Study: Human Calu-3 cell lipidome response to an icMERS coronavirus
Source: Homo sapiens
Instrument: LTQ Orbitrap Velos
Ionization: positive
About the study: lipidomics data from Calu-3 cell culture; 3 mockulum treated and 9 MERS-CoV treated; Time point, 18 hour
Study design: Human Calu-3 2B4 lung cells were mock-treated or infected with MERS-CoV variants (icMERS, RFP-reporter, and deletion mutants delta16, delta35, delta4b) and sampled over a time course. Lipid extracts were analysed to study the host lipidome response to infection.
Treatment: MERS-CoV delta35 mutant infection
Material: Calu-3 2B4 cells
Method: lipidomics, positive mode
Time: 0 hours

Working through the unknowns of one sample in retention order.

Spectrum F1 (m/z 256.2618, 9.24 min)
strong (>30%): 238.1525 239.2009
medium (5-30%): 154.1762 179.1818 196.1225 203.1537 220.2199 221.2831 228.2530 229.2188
Tentative composition C16H34NO+. Much of the strong signal is not assigned to this ion.

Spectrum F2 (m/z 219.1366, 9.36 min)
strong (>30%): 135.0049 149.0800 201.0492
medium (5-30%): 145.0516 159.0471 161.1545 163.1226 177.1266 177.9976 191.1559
The ion is C14H19O2+. This scan alone may not settle the call. Much of the strong signal is not assigned to this ion.

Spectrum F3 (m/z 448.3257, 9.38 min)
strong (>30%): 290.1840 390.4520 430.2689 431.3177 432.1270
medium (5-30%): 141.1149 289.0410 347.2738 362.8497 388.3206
Tentative composition C24H42N5O3+. This ion alone may not settle the call. Much of the strong signal is not assigned to this ion.

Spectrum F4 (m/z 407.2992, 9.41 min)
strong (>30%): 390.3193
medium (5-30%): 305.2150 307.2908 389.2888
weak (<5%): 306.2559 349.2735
Tentative composition C22H39N4O3+. This scan alone may not settle the call. Much of the strong signal is not assigned to this ion.

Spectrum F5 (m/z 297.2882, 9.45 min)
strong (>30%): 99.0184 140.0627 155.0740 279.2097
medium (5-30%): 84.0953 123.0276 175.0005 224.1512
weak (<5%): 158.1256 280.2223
The ion is C18H37N2O+. This scan alone may not settle the call. Much of the strong signal is not assigned to this ion.

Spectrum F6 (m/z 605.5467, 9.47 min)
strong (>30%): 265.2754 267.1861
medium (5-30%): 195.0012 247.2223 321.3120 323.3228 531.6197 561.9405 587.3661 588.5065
The ion is C39H73O4+. This scan alone may not settle the call.

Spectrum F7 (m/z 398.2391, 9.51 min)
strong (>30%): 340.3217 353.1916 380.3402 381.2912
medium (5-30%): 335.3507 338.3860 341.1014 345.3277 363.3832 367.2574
Tentative composition C21H33N3NaO3+. This ion alone may not settle the call.

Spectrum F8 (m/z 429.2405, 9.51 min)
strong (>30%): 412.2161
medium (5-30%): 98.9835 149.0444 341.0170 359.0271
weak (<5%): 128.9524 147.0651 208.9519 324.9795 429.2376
Mass differences fit NH3 to 412.2161. Ranked ion formulas (unconfirmed): C17H37N2O10+ (score 0.60, explains 32%). If right, neutral C17H33NO10, [M+NH4]+. Assuming C17H37N2O10+: fragment formulas: 412.2161 C17H34NO10+, 149.0444 C5H9O5+.

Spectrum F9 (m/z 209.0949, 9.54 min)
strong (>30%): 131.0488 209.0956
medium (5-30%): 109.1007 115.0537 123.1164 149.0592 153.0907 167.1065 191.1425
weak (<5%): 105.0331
Tentatively Chalcone, O=C(C=Cc1ccccc1)c1ccccc1 (C15H12O, [M+H]+).

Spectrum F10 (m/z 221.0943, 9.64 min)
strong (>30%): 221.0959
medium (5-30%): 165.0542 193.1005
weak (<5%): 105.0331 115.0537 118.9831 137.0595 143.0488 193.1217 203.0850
The ion is C16H13O+. This scan alone may not settle the call.

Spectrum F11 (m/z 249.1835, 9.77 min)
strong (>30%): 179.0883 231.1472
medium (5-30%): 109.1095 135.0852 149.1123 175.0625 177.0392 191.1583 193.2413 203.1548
The ion is C16H25O2+. This scan alone may not settle the call. Much of the strong signal is not assigned to this ion.

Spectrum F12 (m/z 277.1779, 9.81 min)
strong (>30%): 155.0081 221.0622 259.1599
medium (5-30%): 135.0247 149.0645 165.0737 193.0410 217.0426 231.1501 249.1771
The ion is C17H25O3+. This scan alone may not settle the call. Much of the strong signal is not assigned to this ion.

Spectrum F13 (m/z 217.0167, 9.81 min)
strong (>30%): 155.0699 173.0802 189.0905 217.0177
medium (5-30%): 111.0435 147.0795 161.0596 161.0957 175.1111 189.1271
Fragments with one fitting formula: 111.0435 C6H7O2+.

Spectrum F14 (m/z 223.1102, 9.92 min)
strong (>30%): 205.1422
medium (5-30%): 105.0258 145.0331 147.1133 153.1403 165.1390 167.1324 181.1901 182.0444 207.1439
The ion is C16H15O+. This scan alone may not settle the call. Much of the strong signal is not assigned to this ion.

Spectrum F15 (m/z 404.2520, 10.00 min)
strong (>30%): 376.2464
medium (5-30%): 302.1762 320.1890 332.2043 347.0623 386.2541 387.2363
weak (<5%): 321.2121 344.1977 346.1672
Tentative composition C22H34N3O4+. This scan alone may not settle the call.

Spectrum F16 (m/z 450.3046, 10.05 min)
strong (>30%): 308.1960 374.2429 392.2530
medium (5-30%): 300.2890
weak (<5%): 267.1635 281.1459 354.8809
No confident match or formula.

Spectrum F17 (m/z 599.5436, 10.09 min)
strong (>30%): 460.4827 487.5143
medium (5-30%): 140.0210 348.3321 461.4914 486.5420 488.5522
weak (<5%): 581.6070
Tentative composition C35H67N8+. This scan alone may not settle the call.

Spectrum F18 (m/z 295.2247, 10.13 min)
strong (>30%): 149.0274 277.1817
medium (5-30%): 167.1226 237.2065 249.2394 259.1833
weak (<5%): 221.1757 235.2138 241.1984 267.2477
The ion is C18H31O3+. This scan alone may not settle the call. Much of the strong signal is not assigned to this ion.

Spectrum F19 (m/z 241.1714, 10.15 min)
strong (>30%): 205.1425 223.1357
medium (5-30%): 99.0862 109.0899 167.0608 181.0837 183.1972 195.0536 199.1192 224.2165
The ion is C13H25N2S+. This scan alone may not settle the call. Much of the strong signal is not assigned to this ion.

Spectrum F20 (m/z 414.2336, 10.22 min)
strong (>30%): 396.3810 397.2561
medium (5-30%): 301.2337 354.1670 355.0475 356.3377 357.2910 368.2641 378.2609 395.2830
The ion is C21H33N3NaO4+. This ion alone may not settle the call.

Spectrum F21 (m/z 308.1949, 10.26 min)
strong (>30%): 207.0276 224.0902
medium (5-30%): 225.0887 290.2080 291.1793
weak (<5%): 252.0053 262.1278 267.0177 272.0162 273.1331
The ion is C16H26N3O3+. This scan alone may not settle the call. Much of the strong signal is not assigned to this ion.

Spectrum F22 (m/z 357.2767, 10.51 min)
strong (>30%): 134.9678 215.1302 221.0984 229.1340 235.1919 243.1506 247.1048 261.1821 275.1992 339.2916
The ion is C24H37O2+. This scan alone may not settle the call. Much of the strong signal is not assigned to this ion.

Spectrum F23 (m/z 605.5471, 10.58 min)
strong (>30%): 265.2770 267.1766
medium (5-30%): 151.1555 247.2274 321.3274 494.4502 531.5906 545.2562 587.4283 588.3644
The ion is C39H73O4+. This scan alone may not settle the call.

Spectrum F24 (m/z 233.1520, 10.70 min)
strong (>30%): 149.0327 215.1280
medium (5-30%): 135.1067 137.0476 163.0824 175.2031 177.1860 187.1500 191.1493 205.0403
Tentative composition C15H21O2+. This scan alone may not settle the call. Much of the strong signal is not assigned to this ion.

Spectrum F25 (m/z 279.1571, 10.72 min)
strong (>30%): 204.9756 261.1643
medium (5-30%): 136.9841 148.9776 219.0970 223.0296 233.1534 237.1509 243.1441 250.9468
Tentative composition C16H23O4+. Much of the strong signal is not assigned to this ion.

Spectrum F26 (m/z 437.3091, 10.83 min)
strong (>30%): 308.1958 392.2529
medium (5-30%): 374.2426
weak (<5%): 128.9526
Tentative composition C23H41N4O4+. Estimated probability 0.54.
Fragment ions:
- m/z 308.1958 C16H26N3O3+
- m/z 374.2426 C21H32N3O3+
- m/z 392.2529 C21H34N3O4+

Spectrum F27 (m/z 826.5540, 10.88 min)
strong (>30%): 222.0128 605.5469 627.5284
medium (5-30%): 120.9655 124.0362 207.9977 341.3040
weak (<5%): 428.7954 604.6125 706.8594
Tentative composition C43H82NNaO10P+. Estimated probability 0.66.
Candidates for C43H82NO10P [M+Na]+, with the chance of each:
- CCCCCCCCC=CCCCCCCCC(=O)OC(COC(=O)CCCCCCCCCCCCCCCCC)COP(=O)(O)OCCNCC(=O)O (0.07)
- PT(18:0/18:1(9Z)), CCCCCCCCC=CCCCCCCCC(=O)OC(COC(=O)CCCCCCCCCCCCCCCCC)COP(=O)(O)OC(C)C(N)C(=O)O (0.06)
- none of these (0.87)
Fragment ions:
- m/z 124.0362 C4H7NNaO2+
- m/z 207.9977 C3H8NNaO6P+
- m/z 222.0128 C4H10NNaO6P+
- m/z 341.3040 C21H41O3+
- m/z 627.5284 C39H72NaO4+

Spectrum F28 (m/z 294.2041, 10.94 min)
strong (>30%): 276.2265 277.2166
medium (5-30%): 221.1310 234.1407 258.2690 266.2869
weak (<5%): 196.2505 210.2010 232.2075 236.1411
Tentative composition C17H28NO3+. Much of the strong signal is not assigned to this ion.

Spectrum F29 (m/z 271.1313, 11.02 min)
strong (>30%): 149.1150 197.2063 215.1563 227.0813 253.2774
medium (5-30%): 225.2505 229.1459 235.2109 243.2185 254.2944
The ion is C17H19O3+. This scan alone may not settle the call. Much of the strong signal is not assigned to this ion.

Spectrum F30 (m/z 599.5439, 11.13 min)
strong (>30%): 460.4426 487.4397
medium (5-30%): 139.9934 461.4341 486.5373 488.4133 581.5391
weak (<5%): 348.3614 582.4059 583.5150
The ion is C35H67N8+. This scan alone may not settle the call.

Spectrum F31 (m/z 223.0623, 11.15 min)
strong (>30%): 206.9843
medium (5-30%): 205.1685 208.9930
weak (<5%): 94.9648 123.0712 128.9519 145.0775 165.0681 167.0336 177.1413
Reads as siloxane background ion. This scan alone may not settle the call. Estimated probability 0.93.

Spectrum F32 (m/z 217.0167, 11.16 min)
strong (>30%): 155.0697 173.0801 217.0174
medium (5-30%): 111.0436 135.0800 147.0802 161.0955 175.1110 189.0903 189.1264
Fragments with one fitting formula: 111.0436 C6H7O2+.

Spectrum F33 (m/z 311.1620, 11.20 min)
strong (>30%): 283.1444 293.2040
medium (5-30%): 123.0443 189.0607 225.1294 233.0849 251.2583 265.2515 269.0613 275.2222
The ion is C20H23O3+. This scan alone may not settle the call. Much of the strong signal is not assigned to this ion.

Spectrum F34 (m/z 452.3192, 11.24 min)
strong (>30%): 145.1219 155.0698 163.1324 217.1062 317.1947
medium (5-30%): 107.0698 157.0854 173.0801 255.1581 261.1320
[M+NH4]+ of C22H42O8, probably Bis[2-(2-butoxyethoxy)ethyl] hexandioate, CCCCOCCOCCOC(=O)CCCCC(=O)OCCOCCOCCCC. Estimated probability 0.72.
Candidates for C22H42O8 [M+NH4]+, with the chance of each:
- Bis[2-(2-butoxyethoxy)ethyl] hexandioate, CCCCOCCOCCOC(=O)CCCCC(=O)OCCOCCOCCCC (0.72)
- bis[2-[2-(2-methylpropoxy)ethoxy]ethyl] hexanedioate, CC(C)COCCOCCOC(=O)CCCCC(=O)OCCOCCOCC(C)C (0.07)
- bis[2-(2-butoxyethoxy)ethyl] 3-methylpentanedioate, CCCCOCCOCCOC(=O)CC(C)CC(=O)OCCOCCOCCCC (0.03)
- none of these (0.18)
Fragment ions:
- m/z 107.0698 C4H11O3+
- m/z 145.1219 C8H17O2+
- m/z 155.0698 C8H11O3+
- m/z 157.0854 C8H13O3+
- m/z 163.1324 C8H19O3+
- m/z 173.0801 C8H13O4+
- m/z 217.1062 C10H17O5+
